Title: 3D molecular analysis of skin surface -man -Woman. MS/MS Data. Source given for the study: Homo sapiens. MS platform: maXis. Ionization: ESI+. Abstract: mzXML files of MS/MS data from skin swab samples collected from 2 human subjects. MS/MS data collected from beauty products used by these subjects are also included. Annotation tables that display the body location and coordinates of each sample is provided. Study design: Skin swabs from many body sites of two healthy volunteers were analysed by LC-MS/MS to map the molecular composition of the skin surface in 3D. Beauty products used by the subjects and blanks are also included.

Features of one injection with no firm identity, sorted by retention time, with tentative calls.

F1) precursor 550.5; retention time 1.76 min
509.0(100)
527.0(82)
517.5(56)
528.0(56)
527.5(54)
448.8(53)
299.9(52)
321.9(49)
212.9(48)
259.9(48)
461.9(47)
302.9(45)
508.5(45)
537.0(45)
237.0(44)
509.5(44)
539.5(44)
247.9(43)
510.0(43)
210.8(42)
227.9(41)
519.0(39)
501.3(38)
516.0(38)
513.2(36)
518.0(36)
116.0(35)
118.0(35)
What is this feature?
Reads as inorganic or metal-containing ion. (p = 0.65)

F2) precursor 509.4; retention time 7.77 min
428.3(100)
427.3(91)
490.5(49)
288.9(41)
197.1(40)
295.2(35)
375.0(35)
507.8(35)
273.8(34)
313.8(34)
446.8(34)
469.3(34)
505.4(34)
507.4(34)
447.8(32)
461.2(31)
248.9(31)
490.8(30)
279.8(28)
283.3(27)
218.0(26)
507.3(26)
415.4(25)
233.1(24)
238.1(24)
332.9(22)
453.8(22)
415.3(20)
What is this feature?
Best ion formula, uncertain: C30H53O6+.

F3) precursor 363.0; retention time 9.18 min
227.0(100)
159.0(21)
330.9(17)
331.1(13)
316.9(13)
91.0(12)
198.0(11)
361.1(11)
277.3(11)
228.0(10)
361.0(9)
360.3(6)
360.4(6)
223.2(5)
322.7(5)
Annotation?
Reads as inorganic or metal-containing ion. (p = 0.65)

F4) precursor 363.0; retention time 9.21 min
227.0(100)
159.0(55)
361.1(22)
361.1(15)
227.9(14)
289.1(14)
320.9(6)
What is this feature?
Reads as inorganic or metal-containing ion. (p = 0.80)

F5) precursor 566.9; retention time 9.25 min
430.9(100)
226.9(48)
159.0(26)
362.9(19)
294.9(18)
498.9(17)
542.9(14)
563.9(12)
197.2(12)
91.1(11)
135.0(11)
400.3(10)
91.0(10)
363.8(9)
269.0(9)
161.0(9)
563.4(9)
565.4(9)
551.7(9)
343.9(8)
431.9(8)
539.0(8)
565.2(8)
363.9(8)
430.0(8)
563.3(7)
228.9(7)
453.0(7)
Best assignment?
Reads as inorganic or metal-containing ion. (p = 0.65)

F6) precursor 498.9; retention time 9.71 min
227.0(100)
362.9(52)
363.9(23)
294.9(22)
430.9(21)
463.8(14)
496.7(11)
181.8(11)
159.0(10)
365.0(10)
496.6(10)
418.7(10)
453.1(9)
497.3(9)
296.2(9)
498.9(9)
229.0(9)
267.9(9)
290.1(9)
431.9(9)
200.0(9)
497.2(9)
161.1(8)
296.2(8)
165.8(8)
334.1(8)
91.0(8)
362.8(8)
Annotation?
Reads as inorganic or metal-containing ion. (p = 0.65)

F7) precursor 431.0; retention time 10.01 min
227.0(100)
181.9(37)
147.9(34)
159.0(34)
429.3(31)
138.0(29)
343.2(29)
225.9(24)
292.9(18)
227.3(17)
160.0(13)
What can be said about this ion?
Reads as inorganic or metal-containing ion. (p = 0.65)

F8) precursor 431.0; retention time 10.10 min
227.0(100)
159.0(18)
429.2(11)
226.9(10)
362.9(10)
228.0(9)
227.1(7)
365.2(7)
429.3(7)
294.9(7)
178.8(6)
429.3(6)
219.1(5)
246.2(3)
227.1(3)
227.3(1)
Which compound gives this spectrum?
Reads as inorganic or metal-containing ion. (p = 0.80)

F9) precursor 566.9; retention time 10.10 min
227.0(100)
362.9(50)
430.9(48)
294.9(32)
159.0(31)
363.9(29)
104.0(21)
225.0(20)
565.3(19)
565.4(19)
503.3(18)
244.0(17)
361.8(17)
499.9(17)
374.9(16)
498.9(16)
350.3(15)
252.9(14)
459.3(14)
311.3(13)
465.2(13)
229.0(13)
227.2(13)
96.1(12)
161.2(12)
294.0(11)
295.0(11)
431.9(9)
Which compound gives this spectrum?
Reads as inorganic or metal-containing ion. (p = 0.65)
